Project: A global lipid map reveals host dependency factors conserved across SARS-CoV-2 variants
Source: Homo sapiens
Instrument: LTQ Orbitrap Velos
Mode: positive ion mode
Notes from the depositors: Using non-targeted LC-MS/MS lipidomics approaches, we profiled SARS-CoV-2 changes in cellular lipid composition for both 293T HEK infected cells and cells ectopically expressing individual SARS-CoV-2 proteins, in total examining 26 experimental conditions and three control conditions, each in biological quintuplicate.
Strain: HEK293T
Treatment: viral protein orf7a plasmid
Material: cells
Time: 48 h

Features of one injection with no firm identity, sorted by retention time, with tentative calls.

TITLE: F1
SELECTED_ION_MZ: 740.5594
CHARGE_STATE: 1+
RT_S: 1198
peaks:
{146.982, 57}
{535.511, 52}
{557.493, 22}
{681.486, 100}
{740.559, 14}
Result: Tentatively the lipid PC O-32:1 (C40H80NO7P, [M+Na]+). (p = 0.55).
Peak assignments: m/z 740.559 C40H80NNaO7P+ precursor; m/z 681.486 C37H71NaO7P+ (C3H9N lost); m/z 557.493 C35H66NaO3+; m/z 146.982 C2H5NaO4P+

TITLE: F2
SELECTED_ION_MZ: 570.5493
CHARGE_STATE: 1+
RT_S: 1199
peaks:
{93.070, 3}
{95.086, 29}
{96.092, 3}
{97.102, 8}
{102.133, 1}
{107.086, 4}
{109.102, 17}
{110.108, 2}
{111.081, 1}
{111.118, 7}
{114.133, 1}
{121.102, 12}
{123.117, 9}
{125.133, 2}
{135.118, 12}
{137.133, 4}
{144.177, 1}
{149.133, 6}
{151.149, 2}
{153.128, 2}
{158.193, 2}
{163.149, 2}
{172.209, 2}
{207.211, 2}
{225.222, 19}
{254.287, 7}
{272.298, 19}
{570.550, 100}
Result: By mass alone: 163.149 C12H19+, 153.128 C10H17O+, 151.149 C11H19+, 149.133 C11H17+, 137.133 C10H17+, 135.118 C10H15+, 125.133 C9H17+, 123.117 C9H15+, 121.102 C9H13+, 111.118 C8H15+, 109.102 C8H13+, 107.086 C8H11+, 97.102 C7H13+, 95.086 C7H11+, 93.070 C7H9+.

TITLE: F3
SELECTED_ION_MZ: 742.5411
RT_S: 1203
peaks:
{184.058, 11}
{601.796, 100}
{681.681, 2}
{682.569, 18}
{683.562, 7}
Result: Tentative composition C41H77NO8P+. A better scan would help confirm this. Much of the strong signal is not assigned to this ion.

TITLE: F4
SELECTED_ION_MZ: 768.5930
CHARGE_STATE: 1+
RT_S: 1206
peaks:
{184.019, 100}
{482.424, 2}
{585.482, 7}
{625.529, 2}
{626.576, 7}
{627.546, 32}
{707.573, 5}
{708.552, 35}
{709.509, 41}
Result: Tentative composition C44H83NO7P+. A better scan would help confirm this.

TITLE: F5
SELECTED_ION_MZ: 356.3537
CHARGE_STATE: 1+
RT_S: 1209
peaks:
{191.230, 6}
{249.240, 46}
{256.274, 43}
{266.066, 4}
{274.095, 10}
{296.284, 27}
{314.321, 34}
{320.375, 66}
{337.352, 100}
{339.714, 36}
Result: Composition C22H46NO2+; not identified further. Much of the strong signal is not assigned to this ion.

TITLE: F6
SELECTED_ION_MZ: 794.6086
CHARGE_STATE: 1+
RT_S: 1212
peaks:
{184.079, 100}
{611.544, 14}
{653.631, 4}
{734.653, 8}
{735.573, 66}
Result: Tentative composition C46H85NO7P+. A better scan would help confirm this. Much of the strong signal is not assigned to this ion.

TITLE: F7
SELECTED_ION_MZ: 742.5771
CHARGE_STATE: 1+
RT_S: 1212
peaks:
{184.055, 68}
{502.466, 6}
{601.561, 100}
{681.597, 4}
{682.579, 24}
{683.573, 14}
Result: Tentative composition C42H81NO7P+.

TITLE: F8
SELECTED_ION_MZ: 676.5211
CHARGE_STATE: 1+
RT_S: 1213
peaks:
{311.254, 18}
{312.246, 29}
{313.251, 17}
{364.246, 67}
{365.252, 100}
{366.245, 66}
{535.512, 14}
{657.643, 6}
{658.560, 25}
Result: Tentative composition C37H73NO7P+. The selected precursor is its M+2 isotope peak.

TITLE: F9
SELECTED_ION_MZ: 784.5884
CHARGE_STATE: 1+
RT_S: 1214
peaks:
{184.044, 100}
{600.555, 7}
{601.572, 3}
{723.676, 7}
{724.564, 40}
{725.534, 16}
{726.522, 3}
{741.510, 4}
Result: Tentative composition C44H83NO8P+. (p = 0.61).
Peak assignments: m/z 600.555 C43H70N+

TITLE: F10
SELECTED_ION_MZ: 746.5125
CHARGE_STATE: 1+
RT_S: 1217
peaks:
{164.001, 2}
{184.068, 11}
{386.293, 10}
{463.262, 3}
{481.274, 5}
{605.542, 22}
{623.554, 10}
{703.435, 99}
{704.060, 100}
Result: Tentative composition C41H74NNaO7P+. A better scan would help confirm this. Much of the strong signal is not assigned to this ion.

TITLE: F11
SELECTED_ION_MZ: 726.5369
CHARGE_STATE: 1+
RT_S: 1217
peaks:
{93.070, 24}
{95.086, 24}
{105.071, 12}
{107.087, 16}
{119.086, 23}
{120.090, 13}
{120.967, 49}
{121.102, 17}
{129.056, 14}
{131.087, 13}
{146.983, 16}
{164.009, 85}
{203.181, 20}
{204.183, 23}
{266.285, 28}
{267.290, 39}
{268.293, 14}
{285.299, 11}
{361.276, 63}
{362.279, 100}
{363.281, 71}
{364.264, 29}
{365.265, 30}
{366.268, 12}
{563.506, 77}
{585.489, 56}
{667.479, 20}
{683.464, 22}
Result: Tentative composition C41H75NO7P+. The selected precursor is its M+2 isotope peak.

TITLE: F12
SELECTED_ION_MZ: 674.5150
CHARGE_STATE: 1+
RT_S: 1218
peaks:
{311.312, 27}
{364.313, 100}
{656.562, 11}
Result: Tentative composition C37H73NO7P+. Likely class: Glycerophospholipids. A better scan would help confirm this. (p = 0.73)

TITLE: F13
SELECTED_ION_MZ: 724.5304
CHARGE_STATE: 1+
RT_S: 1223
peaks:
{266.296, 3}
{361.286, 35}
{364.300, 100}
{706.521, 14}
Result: Tentative composition C41H75NO7P+. (p = 0.79).
Peak assignments: m/z 706.521 C41H73NO6P+ (H2O lost)

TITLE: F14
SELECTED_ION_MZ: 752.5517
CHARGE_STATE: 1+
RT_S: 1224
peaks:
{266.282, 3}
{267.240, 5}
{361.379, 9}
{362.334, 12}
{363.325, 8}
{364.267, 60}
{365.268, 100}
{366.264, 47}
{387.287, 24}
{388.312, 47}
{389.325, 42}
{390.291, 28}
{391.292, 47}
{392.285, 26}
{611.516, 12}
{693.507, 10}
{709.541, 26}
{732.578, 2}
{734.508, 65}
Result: Tentative composition C43H77NO7P+. The selected precursor is its M+2 isotope peak.

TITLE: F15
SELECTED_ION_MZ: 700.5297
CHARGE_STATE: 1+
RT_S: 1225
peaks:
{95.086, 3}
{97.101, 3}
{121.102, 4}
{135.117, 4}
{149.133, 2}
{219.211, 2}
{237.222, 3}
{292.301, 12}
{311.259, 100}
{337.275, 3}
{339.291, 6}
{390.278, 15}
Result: Likely the lipid PE O-34:3 (C39H74NO7P, [M+H]+). (p = 0.90).
Peak assignments: m/z 390.278 C20H41NO4P+; m/z 339.291 C21H39O3+; m/z 311.259 C19H35O3+; m/z 292.301 C20H38N+

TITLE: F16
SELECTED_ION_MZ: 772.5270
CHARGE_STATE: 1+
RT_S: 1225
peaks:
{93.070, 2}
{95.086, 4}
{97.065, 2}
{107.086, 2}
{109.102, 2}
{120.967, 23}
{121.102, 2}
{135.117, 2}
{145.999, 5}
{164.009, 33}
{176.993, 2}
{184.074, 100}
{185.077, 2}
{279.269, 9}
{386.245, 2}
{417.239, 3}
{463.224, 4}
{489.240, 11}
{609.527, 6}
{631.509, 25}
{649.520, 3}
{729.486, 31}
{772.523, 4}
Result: Tentative composition C43H76NNaO7P+. Likely class: Glycerophospholipids. (p = 0.76).
Peak assignments: m/z 772.523 C43H76NNaO7P+ precursor; m/z 729.486 C41H71NaO7P+ (C2H5N lost); m/z 609.527 C41H69O3+; m/z 489.240 C25H39NaO6P+; m/z 279.269 C19H35O+; m/z 164.009 C2H8NNaO4P+; m/z 145.999 C2H6NNaO3P+

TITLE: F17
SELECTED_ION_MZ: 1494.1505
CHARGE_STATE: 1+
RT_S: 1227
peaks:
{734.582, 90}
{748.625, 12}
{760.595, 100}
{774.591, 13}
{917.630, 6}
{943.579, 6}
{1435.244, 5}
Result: Tentative composition C80H164N2NaO16P2+. Another ion of the same compound would help confirm this. Much of the strong signal is not assigned to this ion.

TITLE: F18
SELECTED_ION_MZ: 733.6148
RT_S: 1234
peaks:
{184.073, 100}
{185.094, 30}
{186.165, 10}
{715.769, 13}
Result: Tentative composition C41H84N2O6P+. The selected precursor is its M+2 isotope peak.

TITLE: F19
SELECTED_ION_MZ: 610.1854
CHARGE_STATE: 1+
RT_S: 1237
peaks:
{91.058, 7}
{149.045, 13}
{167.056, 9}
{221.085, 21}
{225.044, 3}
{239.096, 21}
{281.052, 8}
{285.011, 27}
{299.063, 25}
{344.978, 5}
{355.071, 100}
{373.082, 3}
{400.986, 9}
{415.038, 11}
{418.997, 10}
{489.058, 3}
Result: Reads as siloxane background ion. (p = 0.95)
